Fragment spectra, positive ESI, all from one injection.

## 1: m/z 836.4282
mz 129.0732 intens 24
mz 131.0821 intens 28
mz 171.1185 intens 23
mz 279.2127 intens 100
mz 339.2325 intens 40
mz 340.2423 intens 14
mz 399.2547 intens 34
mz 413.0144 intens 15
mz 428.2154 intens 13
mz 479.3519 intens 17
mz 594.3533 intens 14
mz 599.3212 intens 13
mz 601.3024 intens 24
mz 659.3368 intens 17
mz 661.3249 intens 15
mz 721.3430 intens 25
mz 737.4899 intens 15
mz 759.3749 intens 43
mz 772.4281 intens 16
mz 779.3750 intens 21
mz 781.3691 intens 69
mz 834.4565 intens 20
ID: Ion formula probably C39H66NO18+. This ion alone may not settle the call. Retention time: 6.0 min.

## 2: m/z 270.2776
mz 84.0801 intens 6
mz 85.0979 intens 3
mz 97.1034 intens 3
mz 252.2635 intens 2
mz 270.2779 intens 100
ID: Ion C17H36NO+, likely [M+H]+ of C17H35NO; structure open. Retention time: 8.1 min.

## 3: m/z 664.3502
mz 131.0857 intens 13 [C10H11+]
mz 133.0971 intens 14
mz 157.1027 intens 26
mz 161.1320 intens 17 [C12H17+]
mz 171.1168 intens 19 [C13H15+]
mz 185.1343 intens 15
mz 186.1366 intens 14
mz 227.0696 intens 12 [C14H11O3+]
mz 227.1796 intens 100 [C17H23+]
mz 228.1799 intens 23
mz 287.1949 intens 20
mz 335.1858 intens 11 [C19H27O5+]
mz 347.2199 intens 33 [C21H31O4+]
mz 407.2530 intens 16
mz 525.3065 intens 12 [C28H45O9+]
mz 527.2800 intens 15
mz 547.3002 intens 13 [C26H45NO11+•]
mz 549.2626 intens 15
mz 587.3039 intens 65 [C29H47O12+]
mz 588.2993 intens 25 [C28H46NO12+]
mz 661.4041 intens 12
mz 664.3475 intens 16 [precursor]
ID: Ion formula probably C31H54NO14+. This ion alone may not settle the call. Estimated probability 0.72. Retention time: 5.7 min.

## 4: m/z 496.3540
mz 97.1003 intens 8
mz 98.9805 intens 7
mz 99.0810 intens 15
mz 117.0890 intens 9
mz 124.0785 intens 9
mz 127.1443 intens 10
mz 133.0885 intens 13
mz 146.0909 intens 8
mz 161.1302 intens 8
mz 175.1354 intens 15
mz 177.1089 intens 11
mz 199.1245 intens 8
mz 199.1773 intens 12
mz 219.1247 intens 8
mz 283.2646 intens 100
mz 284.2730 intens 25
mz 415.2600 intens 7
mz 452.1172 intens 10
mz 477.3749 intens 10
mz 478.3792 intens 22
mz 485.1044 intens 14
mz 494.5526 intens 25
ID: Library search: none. No confident formula. Small ions: 99.0810 C6H11O+, 97.1003 C7H13+. Retention time: 7.6 min.

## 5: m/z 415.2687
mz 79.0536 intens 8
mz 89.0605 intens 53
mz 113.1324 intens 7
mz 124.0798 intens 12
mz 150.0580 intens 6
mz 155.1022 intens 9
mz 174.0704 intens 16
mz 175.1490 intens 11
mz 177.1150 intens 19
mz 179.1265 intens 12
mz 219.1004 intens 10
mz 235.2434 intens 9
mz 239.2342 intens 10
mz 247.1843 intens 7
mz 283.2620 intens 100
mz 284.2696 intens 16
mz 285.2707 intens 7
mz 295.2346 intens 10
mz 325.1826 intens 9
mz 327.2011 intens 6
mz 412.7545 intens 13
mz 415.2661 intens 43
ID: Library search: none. No confident formula. Small ions: 113.1324 C8H17+, 89.0605 C4H9O2+, 79.0536 C6H7+. Commonly read as 89.0605 (polyethylene glycol unit), though other structures fit. Retention time: 7.4 min.

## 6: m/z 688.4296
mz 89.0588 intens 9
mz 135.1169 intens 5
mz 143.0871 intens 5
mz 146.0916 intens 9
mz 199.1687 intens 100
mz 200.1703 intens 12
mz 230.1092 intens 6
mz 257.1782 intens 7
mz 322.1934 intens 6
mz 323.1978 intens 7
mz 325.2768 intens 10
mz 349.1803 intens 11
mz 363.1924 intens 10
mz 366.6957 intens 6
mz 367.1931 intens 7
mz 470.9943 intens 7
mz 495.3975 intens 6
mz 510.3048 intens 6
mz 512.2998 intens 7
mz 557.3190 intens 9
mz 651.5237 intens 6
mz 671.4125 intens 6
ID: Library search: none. No confident formula. Small ions: 146.0916 C5H12N3O2+, 135.1169 C10H15+, 89.0588 C4H9O2+. Retention time: 5.6 min.

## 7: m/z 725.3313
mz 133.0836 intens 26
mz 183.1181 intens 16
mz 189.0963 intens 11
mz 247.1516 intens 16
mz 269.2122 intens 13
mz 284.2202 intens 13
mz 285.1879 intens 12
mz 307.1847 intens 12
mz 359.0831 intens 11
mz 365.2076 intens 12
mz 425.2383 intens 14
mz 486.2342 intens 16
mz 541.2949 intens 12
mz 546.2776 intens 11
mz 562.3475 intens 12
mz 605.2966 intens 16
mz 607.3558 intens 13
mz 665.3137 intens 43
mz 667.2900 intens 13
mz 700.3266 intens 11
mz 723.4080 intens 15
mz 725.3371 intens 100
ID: Ion formula probably C34H54NaO15+. A better scan would help confirm this. Retention time: 5.5 min.

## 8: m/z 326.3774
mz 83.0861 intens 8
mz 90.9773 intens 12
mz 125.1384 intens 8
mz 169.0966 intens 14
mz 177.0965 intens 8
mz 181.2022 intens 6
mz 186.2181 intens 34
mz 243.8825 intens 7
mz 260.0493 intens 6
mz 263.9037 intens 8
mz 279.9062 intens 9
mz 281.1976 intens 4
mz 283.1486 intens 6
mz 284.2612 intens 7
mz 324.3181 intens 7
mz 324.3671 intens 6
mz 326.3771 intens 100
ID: Ion formula probably C22H48N+. Retention time: 9.8 min.

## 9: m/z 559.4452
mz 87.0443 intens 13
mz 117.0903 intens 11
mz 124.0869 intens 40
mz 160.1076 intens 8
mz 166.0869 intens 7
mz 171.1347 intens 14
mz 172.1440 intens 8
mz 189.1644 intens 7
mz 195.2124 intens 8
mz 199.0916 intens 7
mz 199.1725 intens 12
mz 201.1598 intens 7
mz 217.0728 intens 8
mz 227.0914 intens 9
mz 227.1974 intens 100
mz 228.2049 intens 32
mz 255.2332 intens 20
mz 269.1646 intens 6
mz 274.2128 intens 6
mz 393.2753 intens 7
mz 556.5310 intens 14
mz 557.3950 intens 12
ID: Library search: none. No confident formula. Small ions: 166.0869 C9H12NO2+, 87.0443 C4H7O2+. Retention time: 9.2 min.

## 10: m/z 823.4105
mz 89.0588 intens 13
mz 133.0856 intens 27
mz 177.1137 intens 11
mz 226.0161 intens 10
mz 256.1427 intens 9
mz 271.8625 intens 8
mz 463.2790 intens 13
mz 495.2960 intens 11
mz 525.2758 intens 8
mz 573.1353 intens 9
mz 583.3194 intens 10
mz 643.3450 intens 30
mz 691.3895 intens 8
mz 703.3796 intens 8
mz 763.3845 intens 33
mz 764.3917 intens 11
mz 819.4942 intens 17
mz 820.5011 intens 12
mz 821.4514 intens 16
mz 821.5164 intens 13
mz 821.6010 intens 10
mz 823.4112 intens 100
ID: Ion formula probably C40H64NaO16+. A better scan would help confirm this. Retention time: 6.5 min.

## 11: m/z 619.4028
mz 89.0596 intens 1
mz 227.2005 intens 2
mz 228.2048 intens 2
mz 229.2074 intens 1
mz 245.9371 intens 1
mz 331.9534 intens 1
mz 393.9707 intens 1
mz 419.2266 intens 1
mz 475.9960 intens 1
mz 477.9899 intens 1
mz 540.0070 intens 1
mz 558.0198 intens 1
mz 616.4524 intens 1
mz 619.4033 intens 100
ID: [M+Na]+ of C30H60O11; a weak lead is CCCCCCCCCCCC(=O)OCCOCCOCCOCCOCCOCCOCCOCCOCCO or something close to it. Retention time: 6.2 min.

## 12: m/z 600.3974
mz 81.0688 intens 6 [C6H9+]
mz 103.0401 intens 8
mz 131.0922 intens 4
mz 133.0828 intens 3
mz 155.9796 intens 3
mz 185.1361 intens 5
mz 199.1686 intens 100 [C12H23O2+ (*CCOC(=O)CCCCCCCCC)]
mz 200.1731 intens 13
mz 210.0021 intens 3
mz 227.1999 intens 3
mz 298.1554 intens 3
mz 349.1759 intens 3
mz 371.1599 intens 3
mz 376.2380 intens 3
mz 383.2286 intens 3
mz 410.1504 intens 3
mz 477.2375 intens 4
mz 509.2963 intens 3
mz 547.3437 intens 7 [C28H51O10+]
mz 583.3680 intens 8 [C28H55O12+]
mz 598.3317 intens 4
mz 600.3966 intens 38 [precursor]
ID: [M+NH4]+ of C28H54O12, probably CCCCCCCCCC(=O)OCCOCCOCCOCCOCCOCCOCCOCCOCC(=O)O. Likely class: Carboxylic acids and derivatives. Estimated probability 0.73. Retention time: 5.6 min.
Chance of each structure for C28H54O12 [M+NH4]+: 0.73 CCCCCCCCCC(=O)OCCOCCOCCOCCOCCOCCOCCOCCOCC(=O)O; 0.27 other

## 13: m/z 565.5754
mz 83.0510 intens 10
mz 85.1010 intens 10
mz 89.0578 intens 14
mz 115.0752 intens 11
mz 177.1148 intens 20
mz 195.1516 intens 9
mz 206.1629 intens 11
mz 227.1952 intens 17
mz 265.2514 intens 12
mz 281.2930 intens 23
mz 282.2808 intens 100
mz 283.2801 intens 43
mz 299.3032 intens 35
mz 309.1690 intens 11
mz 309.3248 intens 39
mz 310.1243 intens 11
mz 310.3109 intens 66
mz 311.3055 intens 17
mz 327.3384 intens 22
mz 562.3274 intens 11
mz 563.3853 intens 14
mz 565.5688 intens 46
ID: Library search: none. No confident formula. Small ions: 85.1010 C6H13+. Retention time: 8.8 min.

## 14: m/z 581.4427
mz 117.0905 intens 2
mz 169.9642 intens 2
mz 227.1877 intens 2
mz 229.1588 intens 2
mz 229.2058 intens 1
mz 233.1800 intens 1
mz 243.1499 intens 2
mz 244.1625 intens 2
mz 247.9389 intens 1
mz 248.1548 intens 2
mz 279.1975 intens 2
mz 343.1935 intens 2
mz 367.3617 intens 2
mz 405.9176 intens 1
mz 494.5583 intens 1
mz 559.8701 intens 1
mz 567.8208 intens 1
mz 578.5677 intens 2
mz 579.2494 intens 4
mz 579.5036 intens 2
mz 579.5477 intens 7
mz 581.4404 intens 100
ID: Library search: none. No confident formula. Retention time: 9.2 min.

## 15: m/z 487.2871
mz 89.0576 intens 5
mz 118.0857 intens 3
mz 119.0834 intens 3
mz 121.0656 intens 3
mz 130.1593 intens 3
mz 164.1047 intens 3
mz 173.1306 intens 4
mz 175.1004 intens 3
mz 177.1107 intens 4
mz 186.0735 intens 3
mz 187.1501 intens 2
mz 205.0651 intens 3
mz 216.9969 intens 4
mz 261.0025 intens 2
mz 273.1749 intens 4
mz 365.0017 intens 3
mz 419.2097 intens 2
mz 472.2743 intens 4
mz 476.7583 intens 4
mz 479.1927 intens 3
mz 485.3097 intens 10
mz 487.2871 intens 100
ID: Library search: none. No confident formula. Small ions: 130.1593 C8H20N+, 121.0656 C8H9O+, 118.0857 C5H12NO2+. Retention time: 6.1 min.

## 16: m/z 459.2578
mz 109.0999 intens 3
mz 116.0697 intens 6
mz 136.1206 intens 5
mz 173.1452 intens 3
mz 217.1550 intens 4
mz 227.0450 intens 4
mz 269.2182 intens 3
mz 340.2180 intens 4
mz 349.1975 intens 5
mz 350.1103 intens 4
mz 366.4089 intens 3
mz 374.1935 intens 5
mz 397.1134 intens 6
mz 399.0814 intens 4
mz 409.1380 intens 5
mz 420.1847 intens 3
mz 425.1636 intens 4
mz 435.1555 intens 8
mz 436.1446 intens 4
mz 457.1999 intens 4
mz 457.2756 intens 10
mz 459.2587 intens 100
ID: Ion formula probably C21H40NaO9+. This ion alone may not settle the call. Retention time: 5.4 min.

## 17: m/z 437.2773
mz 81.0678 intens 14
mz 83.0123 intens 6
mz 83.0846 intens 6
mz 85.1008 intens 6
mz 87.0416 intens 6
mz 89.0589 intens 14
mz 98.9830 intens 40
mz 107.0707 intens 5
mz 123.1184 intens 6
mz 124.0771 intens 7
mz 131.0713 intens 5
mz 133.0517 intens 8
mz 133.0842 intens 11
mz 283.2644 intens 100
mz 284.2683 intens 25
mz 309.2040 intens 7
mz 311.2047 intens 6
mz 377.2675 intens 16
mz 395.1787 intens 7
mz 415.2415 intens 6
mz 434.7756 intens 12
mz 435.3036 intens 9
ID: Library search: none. No confident formula. Small ions: 107.0707 C4H11O3+, 89.0589 C4H9O2+, 85.1008 C6H13+, 83.0846 C6H11+, 83.0123 C4H3O2+. Retention time: 7.4 min.

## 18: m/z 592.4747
mz 94.9894 intens 12
mz 99.0848 intens 16
mz 115.1112 intens 67 [C7H15O+]
mz 116.1146 intens 24
mz 117.0571 intens 17
mz 117.0905 intens 88 [C6H13O2+]
mz 171.1351 intens 51
mz 173.1529 intens 57 [C10H21O2+]
mz 174.1582 intens 22
mz 175.1336 intens 74 [C9H19O3+]
mz 199.1705 intens 100
mz 200.1713 intens 13
mz 203.1309 intens 13 [C13H17NO+•]
mz 227.2032 intens 67
mz 228.2062 intens 13
mz 233.1729 intens 11 [C12H25O4+]
mz 255.2327 intens 63 [C16H31O2+]
mz 256.2315 intens 18
mz 310.3105 intens 15 [C20H40NO+]
mz 311.2990 intens 16
mz 589.3232 intens 11
mz 589.3950 intens 12
ID: Ion formula probably C32H66NO8+. A better scan would help confirm this. Estimated probability 0.76. Retention time: 8.7 min.

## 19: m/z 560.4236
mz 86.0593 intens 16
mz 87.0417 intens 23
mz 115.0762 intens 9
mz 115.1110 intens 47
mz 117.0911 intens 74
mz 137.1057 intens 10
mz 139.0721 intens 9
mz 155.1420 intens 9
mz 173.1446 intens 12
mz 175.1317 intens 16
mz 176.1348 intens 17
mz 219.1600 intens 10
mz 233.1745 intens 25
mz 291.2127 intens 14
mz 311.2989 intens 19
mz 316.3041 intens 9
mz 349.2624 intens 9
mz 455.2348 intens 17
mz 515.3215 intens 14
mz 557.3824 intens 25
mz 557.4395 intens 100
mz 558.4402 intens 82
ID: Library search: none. No confident formula. Small ions: 117.0911 C6H13O2+, 86.0593 C4H8NO+. Retention time: 8.5 min.

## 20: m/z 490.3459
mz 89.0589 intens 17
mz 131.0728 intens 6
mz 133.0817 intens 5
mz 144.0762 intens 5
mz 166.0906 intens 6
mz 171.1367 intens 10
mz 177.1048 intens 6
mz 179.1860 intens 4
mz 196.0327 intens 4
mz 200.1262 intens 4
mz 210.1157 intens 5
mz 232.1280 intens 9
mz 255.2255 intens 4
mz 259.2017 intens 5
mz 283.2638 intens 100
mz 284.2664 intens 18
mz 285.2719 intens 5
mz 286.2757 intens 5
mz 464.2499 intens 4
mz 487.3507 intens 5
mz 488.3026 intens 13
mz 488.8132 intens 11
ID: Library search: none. No confident formula. Small ions: 144.0762 C5H10N3O2+, 89.0589 C4H9O2+. Commonly read as 89.0589 (polyethylene glycol unit), though other structures fit. Retention time: 7.3 min.

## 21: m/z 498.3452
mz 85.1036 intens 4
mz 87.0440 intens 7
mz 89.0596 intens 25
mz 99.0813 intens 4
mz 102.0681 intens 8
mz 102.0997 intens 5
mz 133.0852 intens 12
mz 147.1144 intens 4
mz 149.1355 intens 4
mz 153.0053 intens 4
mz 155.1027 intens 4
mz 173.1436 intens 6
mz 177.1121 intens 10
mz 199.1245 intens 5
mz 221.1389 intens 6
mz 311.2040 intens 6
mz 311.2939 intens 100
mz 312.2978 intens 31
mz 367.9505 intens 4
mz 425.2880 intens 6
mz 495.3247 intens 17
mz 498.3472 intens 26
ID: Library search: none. No confident formula. Small ions: 89.0596 C4H9O2+, 87.0440 C4H7O2+. Commonly read as 89.0596 (polyethylene glycol unit), though other structures fit. Retention time: 7.9 min.

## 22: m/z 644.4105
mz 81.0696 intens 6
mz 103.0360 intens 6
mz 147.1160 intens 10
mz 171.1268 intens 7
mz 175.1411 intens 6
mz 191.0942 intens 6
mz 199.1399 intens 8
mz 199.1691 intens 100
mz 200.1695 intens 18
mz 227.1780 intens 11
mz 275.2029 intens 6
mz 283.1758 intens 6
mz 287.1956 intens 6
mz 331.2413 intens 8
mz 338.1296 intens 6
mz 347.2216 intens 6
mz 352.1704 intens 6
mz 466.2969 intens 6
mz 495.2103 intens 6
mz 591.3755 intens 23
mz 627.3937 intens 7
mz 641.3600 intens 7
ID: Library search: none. No confident formula. Small ions: 147.1160 C11H15+, 81.0696 C6H9+. Retention time: 5.6 min.

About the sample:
Sample origin: Homo sapiens
Acquired on: maXis
Preparation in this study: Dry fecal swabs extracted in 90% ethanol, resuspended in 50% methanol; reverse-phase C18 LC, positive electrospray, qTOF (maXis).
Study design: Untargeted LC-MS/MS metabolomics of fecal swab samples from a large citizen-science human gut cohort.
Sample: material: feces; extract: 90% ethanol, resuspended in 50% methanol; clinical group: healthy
Title: AmericanGut3K dataset
